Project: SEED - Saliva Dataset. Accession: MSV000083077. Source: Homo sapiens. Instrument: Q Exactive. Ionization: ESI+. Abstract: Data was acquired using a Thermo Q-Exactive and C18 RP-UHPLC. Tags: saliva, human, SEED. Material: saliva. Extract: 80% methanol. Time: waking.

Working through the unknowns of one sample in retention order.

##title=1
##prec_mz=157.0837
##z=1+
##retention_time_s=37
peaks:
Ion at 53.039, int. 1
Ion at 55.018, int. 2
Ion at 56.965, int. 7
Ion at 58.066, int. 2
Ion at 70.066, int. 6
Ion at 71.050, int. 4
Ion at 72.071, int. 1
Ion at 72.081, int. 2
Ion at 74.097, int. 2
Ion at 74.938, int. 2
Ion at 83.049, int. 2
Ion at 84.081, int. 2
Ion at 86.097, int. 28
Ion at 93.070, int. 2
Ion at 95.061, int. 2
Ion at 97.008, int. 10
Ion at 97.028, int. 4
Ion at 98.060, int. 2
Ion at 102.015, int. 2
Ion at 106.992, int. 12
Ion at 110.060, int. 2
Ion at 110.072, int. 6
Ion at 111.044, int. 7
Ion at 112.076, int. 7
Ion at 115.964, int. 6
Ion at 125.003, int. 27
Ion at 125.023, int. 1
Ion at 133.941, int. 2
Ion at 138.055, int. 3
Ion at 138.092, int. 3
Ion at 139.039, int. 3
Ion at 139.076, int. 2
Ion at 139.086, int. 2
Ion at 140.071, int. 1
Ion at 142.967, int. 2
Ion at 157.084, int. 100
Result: Small ions: 112.076 C6H10NO+, 111.044 C6H7O2+, 110.072 C5H8N3+, 110.060 C6H8NO+, 98.060 C5H8NO+, 97.028 C5H5O2+, 95.061 C5H7N2+, 84.081 C5H10N+, 83.049 C5H7O+. No confident formula. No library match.

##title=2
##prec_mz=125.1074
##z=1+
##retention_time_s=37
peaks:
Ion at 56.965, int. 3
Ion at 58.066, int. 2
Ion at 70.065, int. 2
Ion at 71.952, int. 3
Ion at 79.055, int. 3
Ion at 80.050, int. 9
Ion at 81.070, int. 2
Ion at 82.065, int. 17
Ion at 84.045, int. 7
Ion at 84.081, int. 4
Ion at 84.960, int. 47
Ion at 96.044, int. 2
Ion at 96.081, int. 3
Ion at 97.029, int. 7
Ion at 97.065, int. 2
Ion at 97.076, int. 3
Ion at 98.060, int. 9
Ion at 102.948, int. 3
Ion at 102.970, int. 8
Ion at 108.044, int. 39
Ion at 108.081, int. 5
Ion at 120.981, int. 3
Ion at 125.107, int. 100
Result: Ion formula C7H13N2+; adduct and structure open. A better scan would help confirm this.

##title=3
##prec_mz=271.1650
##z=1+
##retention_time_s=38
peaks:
Ion at 70.065, int. 19 "C4H8N+"
Ion at 72.081, int. 12 "C4H10N+"
Ion at 84.081, int. 3 "C5H10N+"
Ion at 86.097, int. 22 "C5H12N+"
Ion at 95.049, int. 2 "C6H7O+"
Ion at 100.075, int. 3 "C5H10NO+"
Ion at 110.072, int. 3
Ion at 112.105, int. 3
Ion at 116.071, int. 4 "C5H10NO2+"
Ion at 128.107, int. 6 "C7H14NO+"
Ion at 167.082, int. 3 "C8H11N2O2+"
Ion at 171.112, int. 5 "C8H15N2O2+"
Ion at 211.112, int. 3
Ion at 235.108, int. 10
Ion at 253.118, int. 10
Ion at 253.156, int. 6
Ion at 271.165, int. 100 "C13H23N2O4+ (precursor)"
Result: C13H23N2O4+; most likely C13H22N2O4 as [M+H]+. No structure assigned. Estimated probability 0.78.
Chance of each structure for C13H22N2O4 [M+H]+: 0.16 CC(=O)NC(CC(C)C)C(=O)N1CCCC1C(=O)O; 0.03 CCC1C(=O)OCC(=O)NC(CC(C)C)C(=O)N1C (in silico); 0.81 something else

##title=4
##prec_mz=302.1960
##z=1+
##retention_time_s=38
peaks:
Ion at 62.061, int. 7 "C2H8NO+"
Ion at 70.065, int. 5 "C4H8N+"
Ion at 72.081, int. 5 "C4H10N+"
Ion at 81.070, int. 9 "C6H9+"
Ion at 84.081, int. 5 "C5H10N+"
Ion at 102.091, int. 100 "C5H12NO+"
Ion at 123.117, int. 32 "C9H15+"
Ion at 128.107, int. 4
Ion at 302.196, int. 56 "C15H28NO5+ (precursor)"
Result: Tentatively CC1(C)CC(OC(=O)CCC(=O)O)CC(C)(C)N1CCO (C15H27NO5, [M+H]+). Estimated probability 0.65.
Chance of each structure for C15H27NO5 [M+H]+: 0.65 CC1(C)CC(OC(=O)CCC(=O)O)CC(C)(C)N1CCO; 0.05 CC1(C)CC(O)CC(C)(C)N1CCOC(=O)CCC(=O)O; 0.04 CCON1C(C)(C)CC(OC(=O)CCC(=O)O)CC1(C)C; 0.03 CC(O)N1C(C)(C)CC(OC(=O)CCC(=O)O)CC1(C)C; 0.23 something else

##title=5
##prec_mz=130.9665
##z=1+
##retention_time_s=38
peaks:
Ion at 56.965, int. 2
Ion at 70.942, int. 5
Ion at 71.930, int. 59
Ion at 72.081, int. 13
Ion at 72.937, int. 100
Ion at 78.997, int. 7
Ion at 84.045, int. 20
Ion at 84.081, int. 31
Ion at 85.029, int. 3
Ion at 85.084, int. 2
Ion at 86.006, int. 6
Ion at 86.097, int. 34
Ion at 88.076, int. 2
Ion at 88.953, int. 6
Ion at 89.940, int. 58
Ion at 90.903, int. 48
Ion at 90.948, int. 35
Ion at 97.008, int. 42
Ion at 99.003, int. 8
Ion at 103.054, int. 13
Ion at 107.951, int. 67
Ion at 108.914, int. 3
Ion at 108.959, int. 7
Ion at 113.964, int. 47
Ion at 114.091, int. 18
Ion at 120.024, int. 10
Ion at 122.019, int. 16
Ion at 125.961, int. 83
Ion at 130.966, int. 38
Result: Reads as iron adduct ion (FeC2H5NO2+). Estimated probability 0.97.

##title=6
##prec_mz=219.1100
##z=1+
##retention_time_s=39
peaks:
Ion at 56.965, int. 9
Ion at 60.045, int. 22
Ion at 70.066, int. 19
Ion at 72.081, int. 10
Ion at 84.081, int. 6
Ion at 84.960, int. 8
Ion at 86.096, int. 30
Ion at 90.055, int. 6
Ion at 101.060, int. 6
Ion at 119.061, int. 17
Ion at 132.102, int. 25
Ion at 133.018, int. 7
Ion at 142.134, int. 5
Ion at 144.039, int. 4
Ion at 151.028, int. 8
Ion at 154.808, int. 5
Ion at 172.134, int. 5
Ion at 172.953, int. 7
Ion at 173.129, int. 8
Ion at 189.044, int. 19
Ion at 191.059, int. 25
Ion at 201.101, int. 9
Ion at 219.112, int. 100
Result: C12H15N2O2+; most likely C12H14N2O2 as [M+H]+. No structure assigned.

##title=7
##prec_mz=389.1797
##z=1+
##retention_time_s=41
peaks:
Ion at 69.101, int. 5
Ion at 70.065, int. 23 "C4H8N+"
Ion at 72.081, int. 12 "C4H10N+"
Ion at 84.081, int. 6 "C5H10N+"
Ion at 86.097, int. 7 "C5H12N+"
Ion at 129.102, int. 6 "C6H13N2O+"
Ion at 195.075, int. 26 "C7H12N2NaO3+"
Ion at 195.113, int. 5 "C10H15N2O2+"
Ion at 292.127, int. 31 "C12H19N3NaO4+ loss of C5H7NO"
Ion at 389.180, int. 100 "C17H26N4NaO5+ (precursor)"
Result: [M+Na]+ of C17H26N4O5; a weak lead is NCC(=O)N1CCCC1C(=O)N1CCCC1C(=O)N1CCCC1C(=O)O or something close to it. Likely class: Polypeptides. Estimated probability 0.51.
Chance of each structure for C17H26N4O5 [M+Na]+: 0.51 NCC(=O)N1CCCC1C(=O)N1CCCC1C(=O)N1CCCC1C(=O)O; 0.49 something else

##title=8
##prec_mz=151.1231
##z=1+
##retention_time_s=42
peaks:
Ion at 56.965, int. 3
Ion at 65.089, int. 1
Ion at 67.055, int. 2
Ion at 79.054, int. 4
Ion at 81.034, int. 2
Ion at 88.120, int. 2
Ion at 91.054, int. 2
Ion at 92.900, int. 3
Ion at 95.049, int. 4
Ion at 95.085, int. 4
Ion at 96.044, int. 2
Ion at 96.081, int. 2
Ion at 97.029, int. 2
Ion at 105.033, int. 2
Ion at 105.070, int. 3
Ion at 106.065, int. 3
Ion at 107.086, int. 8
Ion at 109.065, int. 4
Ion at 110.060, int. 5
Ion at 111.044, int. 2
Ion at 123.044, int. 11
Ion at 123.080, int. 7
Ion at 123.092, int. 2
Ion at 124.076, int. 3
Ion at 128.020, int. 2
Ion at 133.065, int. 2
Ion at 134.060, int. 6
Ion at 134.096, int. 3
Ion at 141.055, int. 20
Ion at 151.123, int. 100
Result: Best ion formula, uncertain: C9H15N2+. A better scan would help confirm this.
